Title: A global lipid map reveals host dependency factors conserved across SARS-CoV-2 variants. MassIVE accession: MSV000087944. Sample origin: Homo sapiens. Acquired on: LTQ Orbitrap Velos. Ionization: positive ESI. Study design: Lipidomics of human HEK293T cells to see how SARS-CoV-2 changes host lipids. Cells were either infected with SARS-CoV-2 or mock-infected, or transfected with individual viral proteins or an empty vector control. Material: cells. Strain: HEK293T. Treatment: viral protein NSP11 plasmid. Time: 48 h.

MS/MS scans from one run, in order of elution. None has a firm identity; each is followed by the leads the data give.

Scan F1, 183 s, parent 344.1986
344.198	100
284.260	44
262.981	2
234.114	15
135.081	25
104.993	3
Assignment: Best ion formula, uncertain: C19H26N3O3+. Another ion of the same compound would help confirm this.

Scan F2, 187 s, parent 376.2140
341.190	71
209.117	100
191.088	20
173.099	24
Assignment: Best ion formula, uncertain: C21H30NO5+. Much of the strong signal is not assigned to this ion.

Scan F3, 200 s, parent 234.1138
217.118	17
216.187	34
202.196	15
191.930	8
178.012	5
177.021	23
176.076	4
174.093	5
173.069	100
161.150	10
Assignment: Ion formula C13H16NO3+; adduct and structure open. This scan alone may not settle the call. Much of the strong signal is not assigned to this ion.

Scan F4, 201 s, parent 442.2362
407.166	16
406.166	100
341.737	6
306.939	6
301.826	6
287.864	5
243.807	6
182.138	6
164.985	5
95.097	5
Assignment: Best ion formula, uncertain: C24H32N3O5+. Another ion of the same compound would help confirm this.

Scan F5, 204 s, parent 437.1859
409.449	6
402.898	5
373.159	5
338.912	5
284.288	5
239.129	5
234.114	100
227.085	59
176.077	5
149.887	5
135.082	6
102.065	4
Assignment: Low-mass fragments fit 135.082 C9H11O+. Candidate ion formulas, none certain: C22H30ClN2O5+ (61% of fragment height).

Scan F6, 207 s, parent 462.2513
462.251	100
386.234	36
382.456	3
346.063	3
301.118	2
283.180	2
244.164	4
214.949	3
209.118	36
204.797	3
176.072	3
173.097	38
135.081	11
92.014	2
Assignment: Candidate ion formulas, none certain: C25H36NO7+ (76% of fragment height). Under C25H36NO7+: peaks explained: 386.234 C23H32NO4+, 209.118 C12H17O3+, 176.072 C10H10NO2+, 173.097 C12H13O+, 135.081 C9H11O+.

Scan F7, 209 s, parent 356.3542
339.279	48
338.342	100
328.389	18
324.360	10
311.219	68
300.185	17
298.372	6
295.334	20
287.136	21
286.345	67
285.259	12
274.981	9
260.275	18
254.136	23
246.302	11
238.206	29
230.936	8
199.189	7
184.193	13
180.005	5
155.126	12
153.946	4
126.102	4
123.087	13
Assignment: Ion formula C22H46NO2+; adduct and structure open. Much of the strong signal is not assigned to this ion.

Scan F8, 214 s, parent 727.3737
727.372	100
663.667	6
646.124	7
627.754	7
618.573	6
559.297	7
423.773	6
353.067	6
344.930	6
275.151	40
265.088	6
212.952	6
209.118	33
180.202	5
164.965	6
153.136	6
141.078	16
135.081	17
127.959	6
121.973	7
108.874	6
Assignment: Low-mass fragments fit 141.078 C5H9N4O+, 135.081 C9H11O+.

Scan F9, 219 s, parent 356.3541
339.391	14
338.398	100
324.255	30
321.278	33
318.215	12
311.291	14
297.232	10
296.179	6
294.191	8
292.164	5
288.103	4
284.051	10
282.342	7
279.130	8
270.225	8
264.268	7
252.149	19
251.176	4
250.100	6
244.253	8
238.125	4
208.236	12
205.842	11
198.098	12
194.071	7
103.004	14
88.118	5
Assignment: Best ion formula, uncertain: C22H46NO2+. Much of the strong signal is not assigned to this ion.

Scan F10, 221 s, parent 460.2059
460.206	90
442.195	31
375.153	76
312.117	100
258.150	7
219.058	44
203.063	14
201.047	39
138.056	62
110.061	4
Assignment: Neutral losses: H2O to 442.195. Low-mass fragments fit 138.056 C7H8NO2+. Candidate ion formulas, none certain: C28H31NO3P+ (75% of fragment height); C29H31ClNO2+ (75% of fragment height).

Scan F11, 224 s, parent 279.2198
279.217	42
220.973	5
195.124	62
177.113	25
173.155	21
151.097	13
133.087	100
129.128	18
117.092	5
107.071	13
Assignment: Low-mass fragments fit 173.155 C10H21O2+, 129.128 C8H17O+.

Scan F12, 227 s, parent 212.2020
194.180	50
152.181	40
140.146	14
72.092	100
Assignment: Best ion formula, uncertain: C13H26NO+. This scan alone may not settle the call. Much of the strong signal is not assigned to this ion.

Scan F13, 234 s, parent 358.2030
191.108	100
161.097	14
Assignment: Likely Bisphenol A diglycidyl ether, CC(C)(c1ccc(OCC2CO2)cc1)c1ccc(OCC2CO2)cc1 (C21H24O4, [M+NH4]+).
Assigned peaks: 161.097: C11H13O+ (C10H15NO3 lost); 191.108: C12H15O2+ from *C(C)(C)c1ccc(OCC2CO2)cc1
Chance of each structure for C21H24O4 [M+NH4]+: Bisphenol A diglycidyl ether, CC(C)(c1ccc(OCC2CO2)cc1)c1ccc(OCC2CO2)cc1 0.89; other 0.11

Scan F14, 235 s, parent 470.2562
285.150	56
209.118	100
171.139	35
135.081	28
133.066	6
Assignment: Likely CC(C)(c1ccc(OCC(O)CO)cc1)c1ccc(OCC(O)COc2ccccc2)cc1 (C27H32O6, [M+NH4]+).
Assigned peaks: 133.066: C9H9O+; 135.081: C9H11O+; 171.139: C10H19O2+; 209.118: C12H17O3+ from *C(C)(C)c1ccc(OCC(O)CO)cc1; 285.150: C18H21O3+ (C9H15NO3 lost)
Chance of each structure for C27H32O6 [M+NH4]+: CC(C)(c1ccc(OCC(O)CO)cc1)c1ccc(OCC(O)COc2ccccc2)cc1 0.79; other 0.21

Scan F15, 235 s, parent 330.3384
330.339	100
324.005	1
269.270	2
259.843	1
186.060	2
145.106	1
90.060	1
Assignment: Ion formula C20H44NO2+; adduct and structure open. This scan alone may not settle the call.

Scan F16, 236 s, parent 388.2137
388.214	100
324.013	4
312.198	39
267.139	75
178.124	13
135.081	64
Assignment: Best ion formula, uncertain: C22H30NO5+.
Assigned peaks: 135.081: C9H11O+; 178.124: C11H16NO+; 267.139: C18H19O2+ (C4H11NO3 lost); 312.198: C20H26NO2+ (C2H4O3 lost); 388.214: C22H30NO5+ precursor

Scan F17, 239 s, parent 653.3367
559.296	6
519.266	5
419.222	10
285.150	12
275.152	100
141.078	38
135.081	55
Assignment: Low-mass fragments fit 141.078 C5H9N4O+, 135.081 C9H11O+. Candidate ion formulas, none certain: C38H45N4O6+ (75% of fragment height).

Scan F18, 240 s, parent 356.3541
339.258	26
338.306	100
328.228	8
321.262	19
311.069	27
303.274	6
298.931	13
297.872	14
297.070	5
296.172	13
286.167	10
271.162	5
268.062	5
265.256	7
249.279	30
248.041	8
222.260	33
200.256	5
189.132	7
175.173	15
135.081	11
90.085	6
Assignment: Best ion formula, uncertain: C22H46NO2+. Much of the strong signal is not assigned to this ion.

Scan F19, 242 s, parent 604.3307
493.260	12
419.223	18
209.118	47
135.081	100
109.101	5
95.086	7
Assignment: Likely CC(C)(c1ccc(O)cc1)c1ccc(OCC(O)COc2ccc(C(C)(C)c3ccc(OCC(O)CO)cc3)cc2)cc1 (C36H42O7, [M+NH4]+). Class: Benzene and substituted derivatives.
Assigned peaks: 95.086: C7H11+; 109.101: C8H13+; 135.081: C9H11O+ from *C(C)(C)c1ccc(O)cc1; 209.118: C12H17O3+ from *C(C)(C)c1ccc(OCC(O)CO)cc1; 419.223: C27H31O4+ (C9H15NO3 lost); 493.260: C30H37O6+ (C6H9NO lost)
Chance of each structure for C36H42O7 [M+NH4]+: CC(C)(c1ccc(O)cc1)c1ccc(OCC(O)COc2ccc(C(C)(C)c3ccc(OCC(O)CO)cc3)cc2)cc1 0.74; CC(C)(c1ccc(OCC(O)CO)cc1)c1ccc(Oc2ccc(C(C)(C)c3ccc(OCC(O)CO)cc3)cc2)cc1 0.04; other 0.22
